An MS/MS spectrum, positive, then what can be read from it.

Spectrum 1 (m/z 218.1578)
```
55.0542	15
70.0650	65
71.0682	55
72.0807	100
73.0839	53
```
Low-mass fragments fit 72.0807 C4H10N+, 70.0650 C4H8N+, 55.0542 C4H7+. Often a marker: 70.0650 (proline immonium); isomers are possible. No formula scored well. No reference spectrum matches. Retention 5.7 min. CE 50.

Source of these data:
Sample origin: Escherichia coli
Acquired on: Thermo Orbitrap Exploris 240
Time: 2 h
Dose: 4x MIC
Material: culture supernatant
Strain: clinical isolate
Dataset: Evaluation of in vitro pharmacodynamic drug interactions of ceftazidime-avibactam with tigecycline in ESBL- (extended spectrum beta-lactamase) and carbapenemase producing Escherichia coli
